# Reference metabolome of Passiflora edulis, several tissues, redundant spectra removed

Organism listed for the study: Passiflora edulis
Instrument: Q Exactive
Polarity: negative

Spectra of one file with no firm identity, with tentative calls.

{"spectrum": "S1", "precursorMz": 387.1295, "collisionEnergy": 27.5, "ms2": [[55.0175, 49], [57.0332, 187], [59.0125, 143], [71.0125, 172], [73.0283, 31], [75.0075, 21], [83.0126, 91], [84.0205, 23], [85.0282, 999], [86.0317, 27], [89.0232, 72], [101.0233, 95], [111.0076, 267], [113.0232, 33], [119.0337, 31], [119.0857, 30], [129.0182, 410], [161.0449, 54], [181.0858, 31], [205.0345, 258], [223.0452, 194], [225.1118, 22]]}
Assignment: C17H23O10-; most likely C17H24O10 as [M-H]-. No structure assigned.

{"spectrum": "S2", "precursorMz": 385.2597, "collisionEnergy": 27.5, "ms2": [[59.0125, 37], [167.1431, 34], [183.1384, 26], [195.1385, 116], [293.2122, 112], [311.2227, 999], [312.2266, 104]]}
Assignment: Ranked ion formulas (unconfirmed): C21H37O6- (42% of fragment height). Assuming C21H37O6-: fragment formulas: 311.2227 C18H31O4-, 293.2122 C18H29O3-, 195.1385 C12H19O2-. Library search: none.

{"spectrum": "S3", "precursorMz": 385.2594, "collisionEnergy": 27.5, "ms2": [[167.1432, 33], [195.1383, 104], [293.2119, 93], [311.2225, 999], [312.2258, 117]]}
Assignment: Ranked ion formulas (unconfirmed): C21H37O6- (38% of fragment height). Assuming C21H37O6-: peaks explained: 311.2225 C18H31O4-, 293.2119 C18H29O3-. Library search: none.

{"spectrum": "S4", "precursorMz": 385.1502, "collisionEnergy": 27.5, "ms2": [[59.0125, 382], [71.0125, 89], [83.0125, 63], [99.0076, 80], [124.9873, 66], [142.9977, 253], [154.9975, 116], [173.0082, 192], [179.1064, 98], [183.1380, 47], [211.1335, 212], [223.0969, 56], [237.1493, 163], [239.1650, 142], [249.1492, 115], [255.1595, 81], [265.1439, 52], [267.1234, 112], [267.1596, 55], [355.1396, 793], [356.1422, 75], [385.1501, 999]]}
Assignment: Losses from the precursor: CH2O to 355.1396. No formula scored well. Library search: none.

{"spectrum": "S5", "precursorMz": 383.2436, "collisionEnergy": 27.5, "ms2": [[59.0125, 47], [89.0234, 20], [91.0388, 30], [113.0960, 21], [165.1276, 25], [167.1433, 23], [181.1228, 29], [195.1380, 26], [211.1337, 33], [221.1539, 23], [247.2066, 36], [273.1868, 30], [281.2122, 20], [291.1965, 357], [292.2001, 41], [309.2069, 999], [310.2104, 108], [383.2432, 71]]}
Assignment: Ranked ion formulas (unconfirmed): C21H35O6- (45% of fragment height). If right, neutral C21H36O6, [M-H]-. Assuming C21H35O6-: assigned ions: 309.2069 C18H29O4-, 291.1965 C18H27O3-. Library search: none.

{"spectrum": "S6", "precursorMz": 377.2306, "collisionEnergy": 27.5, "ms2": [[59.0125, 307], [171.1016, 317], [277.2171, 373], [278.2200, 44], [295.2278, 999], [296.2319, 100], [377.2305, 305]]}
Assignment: No formula scored well. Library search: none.

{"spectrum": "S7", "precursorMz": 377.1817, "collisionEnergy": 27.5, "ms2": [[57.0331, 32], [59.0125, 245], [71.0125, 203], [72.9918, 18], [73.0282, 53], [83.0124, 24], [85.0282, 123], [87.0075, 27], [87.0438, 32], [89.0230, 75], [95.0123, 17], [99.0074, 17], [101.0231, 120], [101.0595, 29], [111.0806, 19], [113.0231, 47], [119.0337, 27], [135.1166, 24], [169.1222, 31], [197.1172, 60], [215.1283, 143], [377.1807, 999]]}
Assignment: Ranked ion formulas (unconfirmed): C18H25N4O5- (94% of fragment height). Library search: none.

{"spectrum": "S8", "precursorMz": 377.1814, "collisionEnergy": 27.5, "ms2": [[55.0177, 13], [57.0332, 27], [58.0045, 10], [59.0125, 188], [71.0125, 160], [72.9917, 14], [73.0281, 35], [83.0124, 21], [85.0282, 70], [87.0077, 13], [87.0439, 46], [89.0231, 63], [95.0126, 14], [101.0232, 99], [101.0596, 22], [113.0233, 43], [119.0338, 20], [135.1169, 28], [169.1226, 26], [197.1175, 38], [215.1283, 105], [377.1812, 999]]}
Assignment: Tentative composition C17H29O9-. The call may need more than this one scan.

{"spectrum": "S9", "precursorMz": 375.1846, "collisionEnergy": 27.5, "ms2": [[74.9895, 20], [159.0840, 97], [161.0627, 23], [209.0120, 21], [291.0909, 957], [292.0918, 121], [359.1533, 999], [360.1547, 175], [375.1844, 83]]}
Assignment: Ranked ion formulas (unconfirmed): C20H28N2O3P- (57% of fragment height). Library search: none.

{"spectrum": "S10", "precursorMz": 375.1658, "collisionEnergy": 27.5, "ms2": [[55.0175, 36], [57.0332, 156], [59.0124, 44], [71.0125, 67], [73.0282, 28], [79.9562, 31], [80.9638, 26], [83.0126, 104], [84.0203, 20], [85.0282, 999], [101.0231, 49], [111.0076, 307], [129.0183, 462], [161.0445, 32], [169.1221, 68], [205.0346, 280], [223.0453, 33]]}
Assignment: C17H27O9-; most likely C17H28O9 as [M-H]-. No structure assigned.

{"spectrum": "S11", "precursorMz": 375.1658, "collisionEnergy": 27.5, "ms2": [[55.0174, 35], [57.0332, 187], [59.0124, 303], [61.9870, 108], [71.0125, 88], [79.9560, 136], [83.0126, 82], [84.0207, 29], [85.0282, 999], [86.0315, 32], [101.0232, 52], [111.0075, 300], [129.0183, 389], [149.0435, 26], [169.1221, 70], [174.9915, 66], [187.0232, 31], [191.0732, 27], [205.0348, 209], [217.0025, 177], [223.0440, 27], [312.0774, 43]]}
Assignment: Composition C17H27O9-; not identified further.

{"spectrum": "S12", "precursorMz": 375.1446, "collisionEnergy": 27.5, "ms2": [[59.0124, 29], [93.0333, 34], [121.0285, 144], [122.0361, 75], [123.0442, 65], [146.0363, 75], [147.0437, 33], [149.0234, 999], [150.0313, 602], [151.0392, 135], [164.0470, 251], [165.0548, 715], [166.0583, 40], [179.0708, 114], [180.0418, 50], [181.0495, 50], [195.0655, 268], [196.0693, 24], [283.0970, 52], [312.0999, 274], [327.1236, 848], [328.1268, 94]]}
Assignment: Low-mass fragments fit 150.0313 C6H4N3O2-, 122.0361 C5H4N3O-. No formula scored well. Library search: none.

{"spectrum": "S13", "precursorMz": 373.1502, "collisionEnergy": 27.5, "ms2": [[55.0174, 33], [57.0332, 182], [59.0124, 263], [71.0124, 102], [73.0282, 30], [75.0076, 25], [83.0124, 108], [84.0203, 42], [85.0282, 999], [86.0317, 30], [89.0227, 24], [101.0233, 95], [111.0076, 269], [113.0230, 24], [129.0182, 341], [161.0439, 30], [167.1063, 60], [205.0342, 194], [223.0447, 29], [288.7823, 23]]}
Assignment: C17H25O9-; most likely C17H26O9 as [M-H]-. No structure assigned.

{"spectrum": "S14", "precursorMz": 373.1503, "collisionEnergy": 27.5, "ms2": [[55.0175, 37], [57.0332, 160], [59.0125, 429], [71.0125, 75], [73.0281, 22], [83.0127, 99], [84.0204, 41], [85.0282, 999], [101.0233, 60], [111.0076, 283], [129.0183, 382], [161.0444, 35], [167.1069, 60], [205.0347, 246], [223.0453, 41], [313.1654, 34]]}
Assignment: C17H25O9-; most likely C17H26O9 as [M-H]-. No structure assigned.

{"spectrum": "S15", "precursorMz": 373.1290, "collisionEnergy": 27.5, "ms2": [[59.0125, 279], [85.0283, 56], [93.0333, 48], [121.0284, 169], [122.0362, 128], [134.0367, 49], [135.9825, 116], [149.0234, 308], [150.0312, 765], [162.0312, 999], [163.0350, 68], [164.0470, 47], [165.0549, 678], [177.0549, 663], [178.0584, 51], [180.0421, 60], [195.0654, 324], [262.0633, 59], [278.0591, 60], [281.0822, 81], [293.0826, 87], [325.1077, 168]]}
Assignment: Low-mass fragments fit 150.0312 C6H4N3O2-, 122.0362 C5H4N3O-. No formula scored well. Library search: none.

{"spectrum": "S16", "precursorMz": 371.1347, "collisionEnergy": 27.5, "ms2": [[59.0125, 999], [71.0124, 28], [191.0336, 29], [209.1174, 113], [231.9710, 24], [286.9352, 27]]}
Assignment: Tentative composition C17H23O9-.

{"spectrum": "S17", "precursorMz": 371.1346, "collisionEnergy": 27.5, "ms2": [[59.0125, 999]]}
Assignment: Tentative composition C17H23O9-.

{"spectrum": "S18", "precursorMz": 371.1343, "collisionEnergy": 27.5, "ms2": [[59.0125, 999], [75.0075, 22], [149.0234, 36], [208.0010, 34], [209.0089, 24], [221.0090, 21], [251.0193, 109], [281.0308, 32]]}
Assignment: Composition C17H23O9-; not identified further.

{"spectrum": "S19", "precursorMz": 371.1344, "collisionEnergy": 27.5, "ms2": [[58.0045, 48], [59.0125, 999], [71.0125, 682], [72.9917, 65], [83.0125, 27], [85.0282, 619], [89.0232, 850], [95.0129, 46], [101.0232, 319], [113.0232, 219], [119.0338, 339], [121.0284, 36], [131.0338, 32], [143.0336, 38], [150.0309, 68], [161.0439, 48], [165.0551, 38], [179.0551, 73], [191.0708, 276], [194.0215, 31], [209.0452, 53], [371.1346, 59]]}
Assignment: Losses from the precursor: C6H12O6 to 191.0708. Low-mass fragments fit 150.0309 C6H4N3O2-. No formula scored well. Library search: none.

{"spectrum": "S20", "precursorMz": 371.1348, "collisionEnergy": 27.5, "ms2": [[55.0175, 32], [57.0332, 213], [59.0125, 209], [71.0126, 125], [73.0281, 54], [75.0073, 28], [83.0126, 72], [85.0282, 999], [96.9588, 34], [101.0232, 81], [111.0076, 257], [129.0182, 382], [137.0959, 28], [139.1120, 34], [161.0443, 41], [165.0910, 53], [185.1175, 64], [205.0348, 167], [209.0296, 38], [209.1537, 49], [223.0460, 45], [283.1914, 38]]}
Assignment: C17H23O9-; most likely C17H24O9 as [M-H]-. No structure assigned.

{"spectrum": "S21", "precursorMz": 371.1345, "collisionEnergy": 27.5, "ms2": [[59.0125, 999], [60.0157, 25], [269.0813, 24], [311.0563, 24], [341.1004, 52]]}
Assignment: Tentative composition C17H23O9-.

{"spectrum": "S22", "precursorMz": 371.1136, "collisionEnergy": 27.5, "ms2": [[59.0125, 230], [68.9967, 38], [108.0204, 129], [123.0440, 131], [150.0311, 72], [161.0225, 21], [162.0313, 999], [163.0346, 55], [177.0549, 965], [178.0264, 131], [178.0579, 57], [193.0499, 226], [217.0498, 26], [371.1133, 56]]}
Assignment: Low-mass fragments fit 150.0311 C6H4N3O2-, 108.0204 C4H2N3O-. Ranked ion formulas (unconfirmed): C13H19N6O5S- (97% of fragment height). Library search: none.
